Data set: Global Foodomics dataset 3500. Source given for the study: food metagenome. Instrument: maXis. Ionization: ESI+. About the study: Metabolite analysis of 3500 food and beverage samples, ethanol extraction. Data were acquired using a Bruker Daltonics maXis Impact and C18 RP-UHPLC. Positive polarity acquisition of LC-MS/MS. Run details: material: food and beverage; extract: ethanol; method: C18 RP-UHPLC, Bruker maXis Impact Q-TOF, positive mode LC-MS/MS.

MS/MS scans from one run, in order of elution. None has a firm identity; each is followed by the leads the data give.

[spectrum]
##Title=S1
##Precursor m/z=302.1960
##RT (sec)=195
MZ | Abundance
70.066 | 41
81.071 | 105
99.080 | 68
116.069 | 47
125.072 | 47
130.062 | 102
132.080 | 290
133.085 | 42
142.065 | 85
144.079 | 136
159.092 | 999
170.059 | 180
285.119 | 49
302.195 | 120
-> Best ion formula, uncertain: C15H28NO5+. The call may need more than this one scan. Much of the strong signal is not assigned to this ion.

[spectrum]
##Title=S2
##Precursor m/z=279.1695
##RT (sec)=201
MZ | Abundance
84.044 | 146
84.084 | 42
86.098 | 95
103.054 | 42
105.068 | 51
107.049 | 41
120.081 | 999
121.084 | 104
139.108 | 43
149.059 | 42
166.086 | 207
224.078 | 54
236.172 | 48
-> [M+H]+ of C15H22N2O3; a weak lead is H-Phe-Leu-OH, CC(C)CC(NC(=O)C(N)Cc1ccccc1)C(=O)O or something close to it. Class: Carboxylic acids and derivatives. Estimated probability 0.53.
Annotated peaks: m/z 166.086 C9H12NO2+ (loss of C6H11NO) | m/z 149.059 C9H9O2+ (loss of C6H14N2O) | m/z 120.081 C8H10N+ (loss of C7H13NO3) | m/z 107.049 C7H7O+ (loss of C8H16N2O2) | m/z 103.054 C8H7+ (loss of C7H16N2O3) | m/z 84.044 C4H6NO+ (loss of C11H17NO2)

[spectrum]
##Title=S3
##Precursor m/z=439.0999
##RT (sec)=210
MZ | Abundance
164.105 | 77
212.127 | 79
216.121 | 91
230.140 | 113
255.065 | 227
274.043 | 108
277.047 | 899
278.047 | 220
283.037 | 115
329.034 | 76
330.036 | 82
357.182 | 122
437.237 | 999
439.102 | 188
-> Ion formula C21H20NaO9+; adduct and structure open.

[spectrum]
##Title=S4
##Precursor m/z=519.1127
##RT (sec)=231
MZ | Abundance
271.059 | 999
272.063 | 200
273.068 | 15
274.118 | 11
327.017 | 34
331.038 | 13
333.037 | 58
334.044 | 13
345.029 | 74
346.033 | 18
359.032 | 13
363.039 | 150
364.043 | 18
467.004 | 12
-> Likely formula C24H22O13 ([M+H]+, ion C24H23O13+). A better scan would help confirm this. Estimated probability 0.85.
Annotated peaks: m/z 271.059 C15H11O5+

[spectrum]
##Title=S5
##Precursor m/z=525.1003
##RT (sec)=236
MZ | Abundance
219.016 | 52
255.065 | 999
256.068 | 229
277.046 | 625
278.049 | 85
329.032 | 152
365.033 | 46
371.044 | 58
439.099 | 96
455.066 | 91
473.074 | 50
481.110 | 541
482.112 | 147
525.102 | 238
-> [M+Na]+ of C24H22O12; probably Malonyldaidzin, O=C(O)CC(=O)OCC1OC(Oc2ccc3c(=O)c(-c4ccc(O)cc4)coc3c2)C(O)C(O)C1O or a near isomer. Estimated probability 0.80.
Structure candidates for C24H22O12 [M+Na]+, most likely first: Malonyldaidzin, O=C(O)CC(=O)OCC1OC(Oc2ccc3c(=O)c(-c4ccc(O)cc4)coc3c2)C(O)C(O)C1O, p=0.42 | O=C(O)CC(=O)OCC1OC(Oc2cc(O)c3c(=O)c(-c4ccccc4)coc3c2)C(O)C(O)C1O, p=0.07 | not listed, p=0.51
Annotated peaks: m/z 525.102 C24H22NaO12+ precursor | m/z 481.110 C23H22NaO10+ (loss of CO2) | m/z 439.099 C21H20NaO9+ (loss of C3H2O3) | m/z 277.046 C15H10NaO4+ | m/z 255.065 C15H11O4+

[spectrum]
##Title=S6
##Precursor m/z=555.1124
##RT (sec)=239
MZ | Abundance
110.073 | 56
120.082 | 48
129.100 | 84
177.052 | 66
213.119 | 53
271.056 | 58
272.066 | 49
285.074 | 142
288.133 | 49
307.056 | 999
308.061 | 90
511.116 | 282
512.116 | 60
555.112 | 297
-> [M+Na]+ of C25H24O13; probably Biochanin A 7-(6-malonylglucoside), COc1ccc(-c2coc3cc(OC4OC(COC(=O)CC(=O)O)C(O)C(O)C4O)cc(O)c3c2=O)cc1 or a near isomer. Estimated probability 0.77.
Structure candidates for C25H24O13 [M+Na]+, most likely first: Biochanin A 7-(6-malonylglucoside), COc1ccc(-c2coc3cc(OC4OC(COC(=O)CC(=O)O)C(O)C(O)C4O)cc(O)c3c2=O)cc1, p=0.06 | COc1ccc(-c2cc(=O)c3c(O)cc(OC4OC(COC(=O)CC(=O)O)C(O)C(O)C4O)cc3o2)cc1, p=0.06 | not listed, p=0.88
Annotated peaks: m/z 555.112 C25H24NaO13+ precursor | m/z 307.056 C16H12NaO5+ | m/z 271.056 C13H12NaO5+ | m/z 177.052 C8H10NaO3+

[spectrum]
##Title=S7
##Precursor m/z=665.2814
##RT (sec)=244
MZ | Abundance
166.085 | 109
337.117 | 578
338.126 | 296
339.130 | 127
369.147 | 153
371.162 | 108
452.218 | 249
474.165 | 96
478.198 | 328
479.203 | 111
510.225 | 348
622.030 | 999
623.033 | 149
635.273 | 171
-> Likely formula C34H40N4O10 ([M+H]+, ion C34H41N4O10+). Class: Tetrapyrroles and derivatives. A better scan would help confirm this. Estimated probability 0.88.
Structure candidates for C34H40N4O10 [M+H]+, most likely first: CC1=C(C(O)CO)C(=O)NC1Cc1[nH]c(C2c3[nH]c(Cc4[nH]c(C=O)c(C)c4CCO)c(C)c3C(=O)C2C(=O)O)c(CCC(=O)O)c1C (in silico), p=0.12 | not listed, p=0.88
Annotated peaks: m/z 635.273 C33H39N4O9+ (loss of CH2O) | m/z 474.165 C26H24N3O6+ (loss of C8H17NO4) | m/z 452.218 C25H30N3O5+ | m/z 369.147 C25H21O3+ | m/z 338.126 C19H18N2O4+• | m/z 337.117 C19H17N2O4+ | m/z 166.085 C7H10N4O+•

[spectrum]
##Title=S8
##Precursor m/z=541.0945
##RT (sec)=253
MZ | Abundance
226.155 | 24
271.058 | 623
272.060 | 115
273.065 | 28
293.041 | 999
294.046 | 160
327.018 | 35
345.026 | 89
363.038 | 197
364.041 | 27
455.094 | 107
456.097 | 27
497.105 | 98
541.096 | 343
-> [M+Na]+ of C24H22O13; probably Malonylgenistin, O=C(O)CC(=O)OCC1OC(Oc2cc(O)c3c(=O)c(-c4ccc(O)cc4)coc3c2)C(O)C(O)C1O or a near isomer. Estimated probability 0.74.
Structure candidates for C24H22O13 [M+Na]+, most likely first: Malonylgenistin, O=C(O)CC(=O)OCC1OC(Oc2cc(O)c3c(=O)c(-c4ccc(O)cc4)coc3c2)C(O)C(O)C1O, p=0.23 | O=C(O)CC(=O)OCC1OC(Oc2cc(O)c3c(=O)cc(-c4ccc(O)cc4)oc3c2)C(O)C(O)C1O, p=0.16 | not listed, p=0.61
Annotated peaks: m/z 541.096 C24H22NaO13+ precursor | m/z 497.105 C23H22NaO11+ (loss of CO2) | m/z 455.094 C21H20NaO10+ (loss of C3H2O3) | m/z 293.041 C15H10NaO5+

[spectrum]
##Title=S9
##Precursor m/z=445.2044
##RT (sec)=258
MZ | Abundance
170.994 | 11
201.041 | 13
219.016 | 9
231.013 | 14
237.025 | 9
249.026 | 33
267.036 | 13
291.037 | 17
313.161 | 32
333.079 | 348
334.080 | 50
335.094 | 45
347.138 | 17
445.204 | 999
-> [M+Na]+ of C19H34O10; a weak lead is 1-Octen-3-yl primeveroside, C=CC(CCCCC)OC1OC(COC2OCC(O)C(O)C2O)C(O)C(O)C1O or something close to it. Class: Fatty Acyls. Estimated probability 0.62.
Structure candidates for C19H34O10 [M+Na]+, most likely first: 1-Octen-3-yl primeveroside, C=CC(CCCCC)OC1OC(COC2OCC(O)C(O)C2O)C(O)C(O)C1O, p=0.33 | not listed, p=0.67
Annotated peaks: m/z 445.204 C19H34NaO10+ precursor | m/z 335.094 C11H20NaO10+ (loss of C8H14) | m/z 333.079 C11H18NaO10+ (loss of C8H16) | m/z 313.161 C14H26NaO6+ (loss of C5H8O4) | m/z 231.013 C8H7O8+

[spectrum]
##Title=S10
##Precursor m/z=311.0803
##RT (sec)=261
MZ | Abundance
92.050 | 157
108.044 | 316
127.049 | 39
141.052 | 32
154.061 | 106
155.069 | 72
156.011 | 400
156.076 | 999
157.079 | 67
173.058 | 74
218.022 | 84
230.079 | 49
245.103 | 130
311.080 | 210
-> Likely Sulfadimethoxine, COc1cc(NS(=O)(=O)c2ccc(N)cc2)nc(OC)n1 (C12H14N4O4S, [M+H]+). Class: Benzene and substituted derivatives. Estimated probability 0.79.
Structure candidates for C12H14N4O4S [M+H]+, most likely first: Sulfadimethoxine, COc1cc(NS(=O)(=O)c2ccc(N)cc2)nc(OC)n1, p=0.79 | sulphamoprine, COc1cc(OC)nc(NS(=O)(=O)c2ccc(N)cc2)n1, p=0.09 | Sulfadoxine, COc1ncnc(NS(=O)(=O)c2ccc(N)cc2)c1OC, p=0.05 | not listed, p=0.07
Annotated peaks: m/z 311.080 C12H15N4O4S+ precursor | m/z 245.103 C12H13N4O2+ (loss of H2O2S) | m/z 218.022 C6H8N3O4S+ (piece *S(=O)(=O)Nc1cc(OC)nc(OC)n1) | m/z 156.076 C6H10N3O2+ (piece *Nc1cc(OC)nc(OC)n1) | m/z 156.011 C6H6NO2S+ (piece *S(=O)(=O)c1ccc(N)cc1) | m/z 154.061 C6H8N3O2+ (piece *Nc1cc(OC)nc(OC)n1) | m/z 108.044 C6H6NO+ | m/z 92.050 C6H6N+ (piece *c1ccc(N)cc1)

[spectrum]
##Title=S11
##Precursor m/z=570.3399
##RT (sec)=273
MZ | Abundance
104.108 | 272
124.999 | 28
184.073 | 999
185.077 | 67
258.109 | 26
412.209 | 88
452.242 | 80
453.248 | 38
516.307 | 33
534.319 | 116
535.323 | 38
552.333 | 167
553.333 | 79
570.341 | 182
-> Tentatively the lipid LPC 18:1;O3 (C26H52NO10P, [M+H]+). Estimated probability 0.92.
Annotated peaks: m/z 570.341 C26H53NO10P+ precursor | m/z 534.319 C26H49NO8P+ (loss of 2 H2O) | m/z 452.242 C20H39NO8P+ (loss of C6H14O2) | m/z 412.209 C17H35NO8P+ (loss of C9H18O2) | m/z 184.073 C5H15NO4P+ | m/z 104.108 C5H14NO+

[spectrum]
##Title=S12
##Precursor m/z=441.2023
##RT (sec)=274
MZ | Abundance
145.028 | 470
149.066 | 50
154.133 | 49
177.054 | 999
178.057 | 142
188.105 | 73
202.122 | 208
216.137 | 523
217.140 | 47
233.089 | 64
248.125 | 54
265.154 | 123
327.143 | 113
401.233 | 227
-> Tentatively Diferuloyl putrescine, COc1cc(C=CC(=O)NCCCCNC(=O)C=Cc2ccc(O)c(OC)c2)ccc1O (C24H28N2O6, [M+H]+). Class: Cinnamic acids and derivatives. Estimated probability 0.53.
Structure candidates for C24H28N2O6 [M+H]+, most likely first: Diferuloyl putrescine, COc1cc(C=CC(=O)NCCCCNC(=O)C=Cc2ccc(O)c(OC)c2)ccc1O, p=0.53 | COc1cc(C=CC(=O)N(CCCCN)C(=O)C=Cc2ccc(O)c(OC)c2)ccc1O, p=0.16 | COc1cc(C=CC(=O)C(N)CCC(N)C(=O)C=Cc2ccc(O)c(OC)c2)ccc1O, p=0.04 | COc1cc(C=CC(=O)NCCC(O)CCNC(=O)C=Cc2ccc(O)cc2)ccc1O, p=0.04 | not listed, p=0.23
Annotated peaks: m/z 265.154 C14H21N2O3+ (loss of C10H8O3) | m/z 216.137 C14H18NO+ | m/z 202.122 C13H16NO+ | m/z 177.054 C10H9O3+ | m/z 145.028 C9H5O2+

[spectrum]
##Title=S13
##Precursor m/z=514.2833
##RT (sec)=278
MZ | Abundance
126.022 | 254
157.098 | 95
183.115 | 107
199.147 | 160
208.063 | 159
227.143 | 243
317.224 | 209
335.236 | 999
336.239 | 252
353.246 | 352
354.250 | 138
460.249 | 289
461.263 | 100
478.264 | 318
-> Tentatively 7-oxo-taurodeoxycholate, CC(CCC(=O)NCCS(=O)(=O)O)C1CCC2C3C(=O)CC4CC(O)CCC4(C)C3CC(O)C12C (C26H43NO7S, [M+H]+). Class: Steroids and steroid derivatives. Estimated probability 0.69.
Structure candidates for C26H43NO7S [M+H]+, most likely first: 7-oxo-taurodeoxycholate, CC(CCC(=O)NCCS(=O)(=O)O)C1CCC2C3C(=O)CC4CC(O)CCC4(C)C3CC(O)C12C, p=0.69 | not listed, p=0.31
Annotated peaks: m/z 478.264 C26H40NO5S+ (loss of 2 H2O) | m/z 460.249 C26H38NO4S+ (loss of 3 H2O) | m/z 353.246 C24H33O2+ (loss of C2H11NO5S) | m/z 335.236 C24H31O+ (loss of C2H13NO6S) | m/z 317.224 C24H29+ (loss of C2H15NO7S) | m/z 227.143 C16H19O+ | m/z 208.063 C7H14NO4S+ | m/z 199.147 C15H19+ | m/z 183.115 C14H15+ | m/z 126.022 C2H8NO3S+

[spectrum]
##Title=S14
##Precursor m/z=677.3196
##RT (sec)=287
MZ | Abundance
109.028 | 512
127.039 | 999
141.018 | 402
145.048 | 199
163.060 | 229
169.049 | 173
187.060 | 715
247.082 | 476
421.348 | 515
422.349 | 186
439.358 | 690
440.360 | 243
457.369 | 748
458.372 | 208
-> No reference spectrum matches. No confident formula.

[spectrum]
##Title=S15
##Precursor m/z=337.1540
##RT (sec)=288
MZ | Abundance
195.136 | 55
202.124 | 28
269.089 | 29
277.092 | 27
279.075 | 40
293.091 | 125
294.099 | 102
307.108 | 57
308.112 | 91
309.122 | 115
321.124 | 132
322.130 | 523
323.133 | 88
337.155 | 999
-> Likely formula C20H20N2O3 ([M+H]+, ion C20H21N2O3+). Estimated probability 0.78.
Annotated peaks: m/z 337.155 C20H21N2O3+ precursor | m/z 322.130 C19H18N2O3+• | m/z 321.124 C19H17N2O3+ (loss of CH4) | m/z 309.122 C18H17N2O3+ (loss of C2H4) | m/z 307.108 C18H15N2O3+ (loss of C2H6) | m/z 294.099 C17H14N2O3+• | m/z 293.091 C17H13N2O3+ (loss of C3H8) | m/z 279.075 C16H11N2O3+ (loss of C4H10)

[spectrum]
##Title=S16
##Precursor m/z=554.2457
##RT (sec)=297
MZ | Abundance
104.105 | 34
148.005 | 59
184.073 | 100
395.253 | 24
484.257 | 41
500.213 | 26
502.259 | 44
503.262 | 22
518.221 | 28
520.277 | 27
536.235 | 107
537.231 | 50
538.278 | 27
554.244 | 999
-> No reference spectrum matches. No confident formula. Mass differences fit H2O to 536.235, 3 H2O to 500.213.

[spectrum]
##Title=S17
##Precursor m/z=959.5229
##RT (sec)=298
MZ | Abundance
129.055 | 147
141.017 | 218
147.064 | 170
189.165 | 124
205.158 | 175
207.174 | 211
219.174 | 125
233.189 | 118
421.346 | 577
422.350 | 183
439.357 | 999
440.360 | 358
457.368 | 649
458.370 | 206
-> [M+H]+ of C48H78O19; a weak lead is CC1OC(OC2C(OC3C(OC4CCC5(C)C(CCC6(C)C5CC=C5C7CC(C)(CO)CC(O)C7(C)CCC56C)C4(C)CO)OC(C(=O)O)C(O)C3O)OC(CO)C(O)C2O)C(O)C(O)C1O or something close to it. Estimated probability 0.53.
Structure candidates for C48H78O19 [M+H]+, most likely first: CC1OC(OC2C(OC3C(OC4CCC5(C)C(CCC6(C)C5CC=C5C7CC(C)(CO)CC(O)C7(C)CCC56C)C4(C)CO)OC(C(=O)O)C(O)C3O)OC(CO)C(O)C2O)C(O)C(O)C1O, p=0.26 | soyasaponin A3, CC1OC(OC2C(OC3C(OC4CCC5(C)C(CCC6(C)C5CC=C5C7CC(C)(C)C(O)C(O)C7(C)CCC56C)C4(C)CO)OC(C(=O)O)C(O)C3O)OC(CO)C(O)C2O)C(O)C(O)C1O, p=0.11 | CC1OC(OC2C(OC3C(OC4CCC5(C)C(CCC6(C)C5CC=C5C7CC(C)(CO)C(C)C(O)C7(C)CCC56C)C4CO)OC(C(=O)O)C(O)C3O)OC(CO)C(O)C2O)C(O)C(O)C1O, p=0.05 | not listed, p=0.58
Annotated peaks: m/z 457.368 C30H49O3+ | m/z 439.357 C30H47O2+ | m/z 421.346 C30H45O+ | m/z 233.189 C16H25O+ | m/z 219.174 C15H23O+ | m/z 207.174 C14H23O+ | m/z 205.158 C14H21O+ | m/z 189.165 C14H21+ | m/z 147.064 C6H11O4+ | m/z 141.017 C6H5O4+ | m/z 129.055 C6H9O3+

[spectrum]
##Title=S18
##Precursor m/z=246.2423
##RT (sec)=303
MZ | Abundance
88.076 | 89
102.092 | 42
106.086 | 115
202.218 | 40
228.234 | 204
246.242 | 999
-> Ion formula C14H32NO2+; adduct and structure open. A better scan would help confirm this.

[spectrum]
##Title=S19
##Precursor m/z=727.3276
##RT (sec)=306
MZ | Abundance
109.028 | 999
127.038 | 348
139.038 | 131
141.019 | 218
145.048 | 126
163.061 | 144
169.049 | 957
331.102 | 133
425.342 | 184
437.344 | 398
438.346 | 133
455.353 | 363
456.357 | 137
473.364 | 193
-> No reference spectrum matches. No confident formula. By mass alone: 141.019 C6H5O4+.

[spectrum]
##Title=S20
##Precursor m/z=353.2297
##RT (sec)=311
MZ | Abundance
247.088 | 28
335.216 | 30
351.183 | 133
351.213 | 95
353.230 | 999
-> Best ion formula, uncertain: C18H34NaO5+. A better scan would help confirm this.

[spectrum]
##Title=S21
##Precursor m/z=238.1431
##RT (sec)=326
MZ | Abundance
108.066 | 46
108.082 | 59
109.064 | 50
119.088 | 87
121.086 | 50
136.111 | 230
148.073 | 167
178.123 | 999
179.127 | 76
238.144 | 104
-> Likely formula C13H19NO3 ([M+H]+, ion C13H20NO3+). Estimated probability 0.85.
Annotated peaks: m/z 238.144 C13H20NO3+ precursor | m/z 178.123 C11H16NO+ (loss of C2H4O2) | m/z 121.086 C5H13O3+ (loss of C8H7N) | m/z 109.064 C7H9O+ (loss of C6H11NO2) | m/z 108.082 C7H10N+ (loss of C6H10O3) | m/z 108.066 C3H10NO3+ (loss of C10H10)

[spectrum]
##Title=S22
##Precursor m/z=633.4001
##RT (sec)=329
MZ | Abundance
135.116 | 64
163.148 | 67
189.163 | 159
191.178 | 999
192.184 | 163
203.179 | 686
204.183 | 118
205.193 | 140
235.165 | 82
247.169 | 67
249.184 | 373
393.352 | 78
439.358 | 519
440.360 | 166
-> [M+H]+ of C36H56O9; probably Calenduloside E, CC1(C)CCC2(C(=O)O)CCC3(C)C(=CCC4C5(C)CCC(OC6OC(C(=O)O)C(O)C(O)C6O)C(C)(C)C5CCC43C)C2C1 or a near isomer. Class: Prenol lipids. Estimated probability 0.79.
Structure candidates for C36H56O9 [M+H]+, most likely first: Calenduloside E, CC1(C)CCC2(C(=O)O)CCC3(C)C(=CCC4C5(C)CCC(OC6OC(C(=O)O)C(O)C(O)C6O)C(C)(C)C5CCC43C)C2C1, p=0.79 | CC1CCC2(C(=O)O)CCC3(C)C(=CCC4C5(C)CCC(OC(=O)C(O)C(O)C(O)C(O)C=O)C(C)(C)C5CCC43C)C2C1C, p=0.04 | not listed, p=0.17
Annotated peaks: m/z 439.358 C30H47O2+ (loss of C6H10O7) | m/z 393.352 C29H45+ | m/z 249.184 C16H25O2+ | m/z 247.169 C16H23O2+ | m/z 203.179 C15H23+ | m/z 191.178 C14H23+ | m/z 189.163 C14H21+ | m/z 163.148 C12H19+ | m/z 135.116 C10H15+

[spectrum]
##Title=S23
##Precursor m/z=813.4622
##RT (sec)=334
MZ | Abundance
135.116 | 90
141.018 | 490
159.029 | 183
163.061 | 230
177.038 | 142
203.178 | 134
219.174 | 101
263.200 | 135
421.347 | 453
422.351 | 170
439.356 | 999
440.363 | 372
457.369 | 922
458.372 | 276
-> [M+H]+ of C42H68O15; a weak lead is Kudzusaponin SA1, CC1(C)CC2C3=CCC4C5(C)CCC(OC6OC(C(=O)O)C(O)C(O)C6OC6OC(CO)C(O)C(O)C6O)C(C)(CO)C5CCC4(C)C3(C)CCC2(C)C(O)C1O or something close to it. Estimated probability 0.52.
Structure candidates for C42H68O15 [M+H]+, most likely first: Kudzusaponin SA1, CC1(C)CC2C3=CCC4C5(C)CCC(OC6OC(C(=O)O)C(O)C(O)C6OC6OC(CO)C(O)C(O)C6O)C(C)(CO)C5CCC4(C)C3(C)CCC2(C)C(O)C1O, p=0.35 | CC1(CO)CCC2(CO)C(O)CC3(C)C(=CCC4C5(C)CCC(OC6OC(C(=O)O)C(O)C(OC7OC(CO)C(O)C(O)C7O)C6O)C(C)(C)C5CCC43C)C2C1, p=0.04 | CC1(CO)CC(O)C2(C)CCC3(C)C(=CCC4C5(C)CCC(OC6OC(C(=O)O)C(O)C(O)C6OC6OC(CO)C(O)C(O)C6O)C(C)(CO)C5CCC43C)C2C1, p=0.04 | not listed, p=0.57
Annotated peaks: m/z 457.369 C30H49O3+ | m/z 440.363 C30H48O2+• | m/z 439.356 C30H47O2+ | m/z 421.347 C30H45O+ | m/z 263.200 C17H27O2+ | m/z 219.174 C15H23O+ | m/z 177.038 C6H9O6+ | m/z 163.061 C6H11O5+ | m/z 159.029 C6H7O5+ | m/z 141.018 C6H5O4+ | m/z 135.116 C10H15+

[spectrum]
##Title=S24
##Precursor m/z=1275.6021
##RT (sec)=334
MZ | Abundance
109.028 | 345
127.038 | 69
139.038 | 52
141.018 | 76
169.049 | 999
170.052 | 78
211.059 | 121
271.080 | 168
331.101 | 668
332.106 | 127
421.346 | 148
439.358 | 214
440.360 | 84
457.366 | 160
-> [M+H]+ of C61H94O28; probably Soyasaponin Af, CC(=O)OCC1OC(OC2C(O)COC(OC3C(O)C(C)(C)CC4C5=CCC6C7(C)CCC(OC8OC(C(=O)O)C(O)C(O)C8OC8OC(CO)C(O)C(O)C8O)C(C)(CO)C7CCC6(C)C5(C)CCC43C)C2O)C(OC(C)=O)C(OC(C)=O)C1OC(C)=O or a near isomer. Class: Organooxygen compounds. Estimated probability 0.78.
Structure candidates for C61H94O28 [M+H]+, most likely first: Soyasaponin Af, CC(=O)OCC1OC(OC2C(O)COC(OC3C(O)C(C)(C)CC4C5=CCC6C7(C)CCC(OC8OC(C(=O)O)C(O)C(O)C8OC8OC(CO)C(O)C(O)C8O)C(C)(CO)C7CCC6(C)C5(C)CCC43C)C2O)C(OC(C)=O)C(OC(C)=O)C1OC(C)=O, p=0.78 | not listed, p=0.22
Annotated peaks: m/z 457.366 C30H49O3+ | m/z 439.358 C30H47O2+ | m/z 421.346 C30H45O+ | m/z 331.101 C14H19O9+ | m/z 271.080 C12H15O7+ | m/z 211.059 C10H11O5+ | m/z 169.049 C8H9O4+ | m/z 141.018 C6H5O4+ | m/z 139.038 C7H7O3+ | m/z 127.038 C6H7O3+ | m/z 109.028 C6H5O2+

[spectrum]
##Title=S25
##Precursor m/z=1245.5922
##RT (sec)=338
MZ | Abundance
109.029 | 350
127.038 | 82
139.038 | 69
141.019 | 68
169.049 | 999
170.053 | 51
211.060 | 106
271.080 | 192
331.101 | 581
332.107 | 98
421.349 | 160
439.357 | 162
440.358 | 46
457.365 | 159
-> [M+H]+ of C60H92O27; a weak lead is Soyasaponin Ah, CC(=O)OCC1OC(OC2C(O)COC(OC3C(O)C(C)(C)CC4C5=CCC6C7(C)CCC(OC8OC(C(=O)O)C(O)C(O)C8OC8OCC(O)C(O)C8O)C(C)(CO)C7CCC6(C)C5(C)CCC43C)C2O)C(OC(C)=O)C(OC(C)=O)C1OC(C)=O or something close to it. Class: Prenol lipids. Estimated probability 0.69.
Structure candidates for C60H92O27 [M+H]+, most likely first: Soyasaponin Ah, CC(=O)OCC1OC(OC2C(O)COC(OC3C(O)C(C)(C)CC4C5=CCC6C7(C)CCC(OC8OC(C(=O)O)C(O)C(O)C8OC8OCC(O)C(O)C8O)C(C)(CO)C7CCC6(C)C5(C)CCC43C)C2O)C(OC(C)=O)C(OC(C)=O)C1OC(C)=O, p=0.69 | not listed, p=0.31
Annotated peaks: m/z 457.365 C30H49O3+ | m/z 439.357 C30H47O2+ | m/z 421.349 C23H49O6+ | m/z 331.101 C14H19O9+ | m/z 271.080 C12H15O7+ | m/z 211.060 C10H11O5+ | m/z 169.049 C8H9O4+ | m/z 141.019 C6H5O4+ | m/z 139.038 C7H7O3+ | m/z 127.038 C6H7O3+ | m/z 109.029 C6H5O2+

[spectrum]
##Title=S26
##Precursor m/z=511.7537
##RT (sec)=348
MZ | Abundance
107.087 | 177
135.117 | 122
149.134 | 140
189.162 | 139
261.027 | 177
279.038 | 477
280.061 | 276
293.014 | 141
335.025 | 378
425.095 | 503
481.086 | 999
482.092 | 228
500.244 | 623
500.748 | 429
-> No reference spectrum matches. No confident formula. By mass alone: 135.117 C10H15+.

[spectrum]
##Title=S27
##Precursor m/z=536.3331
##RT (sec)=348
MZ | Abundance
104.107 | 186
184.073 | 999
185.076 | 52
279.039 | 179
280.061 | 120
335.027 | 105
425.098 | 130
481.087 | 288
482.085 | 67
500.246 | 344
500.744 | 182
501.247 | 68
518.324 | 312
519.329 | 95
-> Likely the lipid PC 18:1 (C26H50NO8P, [M+H]+). Estimated probability 0.79.
Annotated peaks: m/z 518.324 C26H49NO7P+ (loss of H2O) | m/z 184.073 C5H15NO4P+ | m/z 104.107 C5H14NO+

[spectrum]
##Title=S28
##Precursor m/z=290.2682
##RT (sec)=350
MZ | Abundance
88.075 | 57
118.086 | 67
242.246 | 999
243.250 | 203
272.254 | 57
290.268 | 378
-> Likely formula C16H35NO3 ([M+H]+, ion C16H36NO3+). Class: Organonitrogen compounds. Estimated probability 0.81.
Structure candidates for C16H35NO3 [M+H]+, most likely first: N,N-bis(2-hydroxyethyl)dodecan-1-amine oxide, CCCCCCCCCCCC[N+]([O-])(CCO)CCO, p=0.46 | not listed, p=0.54
Annotated peaks: m/z 290.268 C16H36NO3+ precursor | m/z 242.246 C15H32NO+ (loss of CH4O2) | m/z 118.086 C5H12NO2+ (loss of C11H24O) | m/z 88.075 C4H10NO+

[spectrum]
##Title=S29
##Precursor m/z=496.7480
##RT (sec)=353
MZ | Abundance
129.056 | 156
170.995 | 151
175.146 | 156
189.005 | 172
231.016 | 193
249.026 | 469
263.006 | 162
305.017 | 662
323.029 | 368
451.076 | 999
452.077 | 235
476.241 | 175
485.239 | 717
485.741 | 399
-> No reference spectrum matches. No confident formula.
